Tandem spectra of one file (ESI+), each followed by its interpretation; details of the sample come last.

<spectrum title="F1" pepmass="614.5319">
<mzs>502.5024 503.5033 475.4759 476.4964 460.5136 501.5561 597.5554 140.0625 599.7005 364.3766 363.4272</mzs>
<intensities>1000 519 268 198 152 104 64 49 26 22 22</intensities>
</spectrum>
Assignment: Reads as inorganic or metal-containing ion. This scan alone may not settle the call. It comes off at 18.6 min.

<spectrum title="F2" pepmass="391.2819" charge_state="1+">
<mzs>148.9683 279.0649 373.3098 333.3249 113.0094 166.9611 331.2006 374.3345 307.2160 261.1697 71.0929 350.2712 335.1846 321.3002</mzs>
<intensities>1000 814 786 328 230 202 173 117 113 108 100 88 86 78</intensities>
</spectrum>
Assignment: Tentative composition C24H39O4+. Some main peaks are unassigned, so the spectrum may be mixed. It comes off at 18.3 min.

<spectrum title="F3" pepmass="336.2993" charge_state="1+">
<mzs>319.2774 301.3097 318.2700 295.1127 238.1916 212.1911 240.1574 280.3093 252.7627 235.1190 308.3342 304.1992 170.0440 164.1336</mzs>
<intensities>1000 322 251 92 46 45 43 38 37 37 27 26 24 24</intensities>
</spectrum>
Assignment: Tentative composition C20H38N3O+. This scan alone may not settle the call. It comes off at 19.4 min.

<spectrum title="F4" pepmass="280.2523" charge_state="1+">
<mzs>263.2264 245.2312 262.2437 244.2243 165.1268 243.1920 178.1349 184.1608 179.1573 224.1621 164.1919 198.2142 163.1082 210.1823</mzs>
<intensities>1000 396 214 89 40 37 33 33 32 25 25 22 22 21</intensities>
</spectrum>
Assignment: Mass differences fit NH3 to 263.2264, H2O to 262.2437. It comes off at 18.7 min.

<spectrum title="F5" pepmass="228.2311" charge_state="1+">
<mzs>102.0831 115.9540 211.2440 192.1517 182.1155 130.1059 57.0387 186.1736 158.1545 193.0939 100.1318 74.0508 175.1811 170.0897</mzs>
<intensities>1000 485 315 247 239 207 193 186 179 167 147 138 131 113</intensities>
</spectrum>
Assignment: Tentative composition C14H30NO+. This scan alone may not settle the call. Some main peaks are unassigned, so the spectrum may be mixed. It comes off at 19.3 min.

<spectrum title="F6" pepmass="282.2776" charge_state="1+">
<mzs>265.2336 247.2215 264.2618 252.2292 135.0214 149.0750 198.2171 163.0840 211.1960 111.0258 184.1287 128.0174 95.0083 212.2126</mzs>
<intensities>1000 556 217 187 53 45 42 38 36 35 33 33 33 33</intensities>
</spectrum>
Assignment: Tentative composition C18H36NO+. Some main peaks are unassigned, so the spectrum may be mixed. It comes off at 19.0 min.

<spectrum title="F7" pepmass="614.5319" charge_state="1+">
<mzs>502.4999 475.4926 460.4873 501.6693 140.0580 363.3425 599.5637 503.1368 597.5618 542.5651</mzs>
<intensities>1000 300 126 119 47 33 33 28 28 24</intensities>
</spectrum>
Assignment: Tentative composition C36H72NO6+. This scan alone may not settle the call. It comes off at 19.6 min.
Fragment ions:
- m/z 502.4999 C34H64NO+ (loss of C2H8O5)
- m/z 460.4873 C32H62N+ (loss of C4H10O6)

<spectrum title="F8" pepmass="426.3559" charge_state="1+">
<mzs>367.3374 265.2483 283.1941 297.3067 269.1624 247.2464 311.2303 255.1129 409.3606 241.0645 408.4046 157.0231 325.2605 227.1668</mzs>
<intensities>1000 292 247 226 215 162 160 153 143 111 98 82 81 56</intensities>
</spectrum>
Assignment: Tentative composition C25H48NO4+. Some main peaks are unassigned, so the spectrum may be mixed. It comes off at 19.3 min.

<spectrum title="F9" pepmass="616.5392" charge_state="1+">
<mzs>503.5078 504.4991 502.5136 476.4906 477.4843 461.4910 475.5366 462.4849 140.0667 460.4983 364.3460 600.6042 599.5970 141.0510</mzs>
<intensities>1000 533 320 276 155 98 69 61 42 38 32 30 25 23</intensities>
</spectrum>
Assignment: Tentative composition C36H72NO6+. The selected precursor is its M+2 isotope peak. It comes off at 19.6 min.

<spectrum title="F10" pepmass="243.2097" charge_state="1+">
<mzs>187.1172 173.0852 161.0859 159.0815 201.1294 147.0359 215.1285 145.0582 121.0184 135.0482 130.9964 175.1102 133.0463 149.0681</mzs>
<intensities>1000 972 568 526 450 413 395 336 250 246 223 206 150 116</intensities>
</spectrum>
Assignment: Tentative composition C18H27+. Another ion of the same compound would help confirm this. Some main peaks are unassigned, so the spectrum may be mixed. It comes off at 18.3 min.

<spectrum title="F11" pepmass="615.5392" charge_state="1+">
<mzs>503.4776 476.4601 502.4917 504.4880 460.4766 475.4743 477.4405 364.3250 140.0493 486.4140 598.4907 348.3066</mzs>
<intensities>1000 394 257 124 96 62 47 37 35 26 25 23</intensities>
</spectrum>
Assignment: Reads as inorganic or metal-containing ion. This scan alone may not settle the call. It comes off at 18.4 min.

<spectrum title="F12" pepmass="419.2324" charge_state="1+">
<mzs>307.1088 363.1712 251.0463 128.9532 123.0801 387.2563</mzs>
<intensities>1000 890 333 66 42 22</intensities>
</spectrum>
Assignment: Tentatively CC(C)(C)c1ccc(OP(=O)(O)Oc2ccccc2C(C)(C)C)c(C(C)(C)C)c1 or a related isomer (C24H35O4P, [M+H]+). Likely class: Organic phosphoric acids and derivatives. It comes off at 19.5 min.
Chance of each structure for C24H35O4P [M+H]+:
- 0.13 CC(C)(C)c1ccc(OP(=O)(O)Oc2ccccc2C(C)(C)C)c(C(C)(C)C)c1
- 0.05 CC(C)(C)c1ccc(OP(=O)(O)Oc2ccc(C(C)(C)C)cc2C(C)(C)C)cc1 (in silico)
- 0.82 other
Fragment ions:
- m/z 363.1712 C20H28O4P+ (loss of C4H8)
- m/z 307.1088 C16H20O4P+ (loss of C8H16)
- m/z 251.0463 C12H12O4P+ (loss of C12H24)
- m/z 123.0801 C8H11O+

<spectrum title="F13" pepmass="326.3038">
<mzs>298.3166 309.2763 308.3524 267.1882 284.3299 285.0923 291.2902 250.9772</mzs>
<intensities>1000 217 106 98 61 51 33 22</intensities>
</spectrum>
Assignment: Tentative composition C20H40NO2+. Some main peaks are unassigned, so the spectrum may be mixed. It comes off at 19.2 min.

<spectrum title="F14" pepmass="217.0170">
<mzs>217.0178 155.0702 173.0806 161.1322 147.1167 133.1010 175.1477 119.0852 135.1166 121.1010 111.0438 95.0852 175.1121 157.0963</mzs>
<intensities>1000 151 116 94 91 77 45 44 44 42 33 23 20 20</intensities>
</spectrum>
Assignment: Small ions: 111.0438 C6H7O2+. It comes off at 18.0 min.

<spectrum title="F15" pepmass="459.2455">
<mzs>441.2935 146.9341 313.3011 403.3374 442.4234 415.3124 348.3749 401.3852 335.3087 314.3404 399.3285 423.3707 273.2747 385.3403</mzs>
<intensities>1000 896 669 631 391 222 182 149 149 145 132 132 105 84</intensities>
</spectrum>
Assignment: Tentative composition C21H41NaO7P+. This scan alone may not settle the call. It comes off at 19.1 min.

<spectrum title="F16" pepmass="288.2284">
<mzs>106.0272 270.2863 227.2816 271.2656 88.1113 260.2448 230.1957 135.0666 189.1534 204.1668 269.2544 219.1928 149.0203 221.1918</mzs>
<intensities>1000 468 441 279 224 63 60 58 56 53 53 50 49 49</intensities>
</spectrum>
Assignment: A weak lead: FA 17:2 amide, C17H31NO, [M+Na]+. Another ion of the same compound would help confirm this. It comes off at 19.0 min.
Fragment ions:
- m/z 106.0272 C4H5NNaO+ (loss of C13H26)
- m/z 88.1113 C5H14N+

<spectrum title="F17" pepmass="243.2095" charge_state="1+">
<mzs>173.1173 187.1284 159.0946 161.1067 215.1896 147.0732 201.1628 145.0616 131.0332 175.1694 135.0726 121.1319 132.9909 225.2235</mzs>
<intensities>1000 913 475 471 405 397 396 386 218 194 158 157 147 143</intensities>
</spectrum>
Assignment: Ion formula C18H27+; adduct and structure open. This scan alone may not settle the call. Some main peaks are unassigned, so the spectrum may be mixed. It comes off at 19.4 min.

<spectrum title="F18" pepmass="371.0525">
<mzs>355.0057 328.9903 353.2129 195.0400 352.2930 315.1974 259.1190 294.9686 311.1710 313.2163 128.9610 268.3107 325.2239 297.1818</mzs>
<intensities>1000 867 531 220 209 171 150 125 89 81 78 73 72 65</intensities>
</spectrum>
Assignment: Reads as metal adduct ion. This scan alone may not settle the call. It comes off at 19.5 min.

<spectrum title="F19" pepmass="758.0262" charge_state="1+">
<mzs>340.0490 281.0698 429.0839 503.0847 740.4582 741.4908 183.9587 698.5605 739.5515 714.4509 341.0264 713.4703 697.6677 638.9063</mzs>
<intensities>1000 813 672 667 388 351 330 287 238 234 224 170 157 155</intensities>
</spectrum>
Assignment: Reads as siloxane background ion. This scan alone may not settle the call. It comes off at 18.0 min.

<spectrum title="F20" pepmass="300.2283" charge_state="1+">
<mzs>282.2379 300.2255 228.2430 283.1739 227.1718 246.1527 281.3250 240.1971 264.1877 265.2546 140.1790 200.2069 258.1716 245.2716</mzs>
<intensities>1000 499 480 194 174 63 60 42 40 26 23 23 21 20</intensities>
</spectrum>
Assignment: Ion formula C18H31NNaO+; adduct and structure open. Another ion of the same compound would help confirm this. Some main peaks are unassigned, so the spectrum may be mixed. It comes off at 18.2 min.

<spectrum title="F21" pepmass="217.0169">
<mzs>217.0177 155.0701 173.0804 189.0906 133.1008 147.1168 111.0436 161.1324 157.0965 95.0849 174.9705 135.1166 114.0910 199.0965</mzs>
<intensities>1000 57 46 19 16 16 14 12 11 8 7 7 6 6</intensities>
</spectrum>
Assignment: Mass differences fit C3H6 to 174.9705. It comes off at 19.1 min.

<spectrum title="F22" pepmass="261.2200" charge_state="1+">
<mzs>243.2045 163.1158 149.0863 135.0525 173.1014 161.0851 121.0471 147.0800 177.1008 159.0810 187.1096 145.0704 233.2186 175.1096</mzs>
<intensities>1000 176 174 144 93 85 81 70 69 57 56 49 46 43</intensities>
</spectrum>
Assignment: Tentative composition C18H29O+. This scan alone may not settle the call. Some main peaks are unassigned, so the spectrum may be mixed. It comes off at 18.2 min.

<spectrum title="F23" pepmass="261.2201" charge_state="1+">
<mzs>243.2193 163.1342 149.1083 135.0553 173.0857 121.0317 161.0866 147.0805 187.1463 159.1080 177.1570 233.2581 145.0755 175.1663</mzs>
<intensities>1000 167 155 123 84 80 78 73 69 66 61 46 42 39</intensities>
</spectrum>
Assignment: Ion formula C18H29O+; adduct and structure open. This scan alone may not settle the call. Some main peaks are unassigned, so the spectrum may be mixed. It comes off at 19.2 min.

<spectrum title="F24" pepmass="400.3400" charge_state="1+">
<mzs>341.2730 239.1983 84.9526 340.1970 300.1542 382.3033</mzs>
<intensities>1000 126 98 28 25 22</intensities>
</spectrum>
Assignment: Ion formula C23H46NO4+; adduct and structure open. Some main peaks are unassigned, so the spectrum may be mixed. It comes off at 18.2 min.

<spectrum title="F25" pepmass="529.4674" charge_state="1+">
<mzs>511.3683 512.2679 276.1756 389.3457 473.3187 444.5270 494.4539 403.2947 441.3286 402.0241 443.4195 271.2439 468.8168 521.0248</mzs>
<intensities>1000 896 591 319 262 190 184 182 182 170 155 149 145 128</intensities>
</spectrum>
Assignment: Tentative composition C32H62N2NaO2+. Another ion of the same compound would help confirm this. Some main peaks are unassigned, so the spectrum may be mixed. It comes off at 19.7 min.

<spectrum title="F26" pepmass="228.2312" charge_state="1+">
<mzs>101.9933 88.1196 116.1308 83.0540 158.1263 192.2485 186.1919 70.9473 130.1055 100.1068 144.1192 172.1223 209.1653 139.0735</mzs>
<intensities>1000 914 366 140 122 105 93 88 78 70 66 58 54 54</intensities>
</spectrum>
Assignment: Tentative composition C14H30NO+. This scan alone may not settle the call. Some main peaks are unassigned, so the spectrum may be mixed. It comes off at 18.3 min.

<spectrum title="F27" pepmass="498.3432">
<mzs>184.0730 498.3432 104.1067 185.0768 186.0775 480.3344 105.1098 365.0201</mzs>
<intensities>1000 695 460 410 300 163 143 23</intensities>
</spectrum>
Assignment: Tentative composition C24H51NO7P+. The selected precursor is its M+2 isotope peak. It comes off at 18.7 min.

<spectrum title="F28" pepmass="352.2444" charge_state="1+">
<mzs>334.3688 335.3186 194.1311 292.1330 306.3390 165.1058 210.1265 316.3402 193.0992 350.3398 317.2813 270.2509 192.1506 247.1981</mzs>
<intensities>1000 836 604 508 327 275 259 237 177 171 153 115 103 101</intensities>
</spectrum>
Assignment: Tentative composition C18H35NNaO4+. This scan alone may not settle the call. Some main peaks are unassigned, so the spectrum may be mixed. It comes off at 18.2 min.

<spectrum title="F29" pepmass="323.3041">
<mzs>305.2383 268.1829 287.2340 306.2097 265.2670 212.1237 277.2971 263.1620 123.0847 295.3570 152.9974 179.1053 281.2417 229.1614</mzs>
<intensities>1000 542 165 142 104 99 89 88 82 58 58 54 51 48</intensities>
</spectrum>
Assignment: Tentative composition C20H39N2O+. This scan alone may not settle the call. Some main peaks are unassigned, so the spectrum may be mixed. It comes off at 18.8 min.

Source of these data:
Species: Homo sapiens
MS platform: LTQ Orbitrap Velos
This injection: time: 12 hours; method: lipidomics, positive mode; treatment: mock infection; material: Calu-3 2B4 cells
Data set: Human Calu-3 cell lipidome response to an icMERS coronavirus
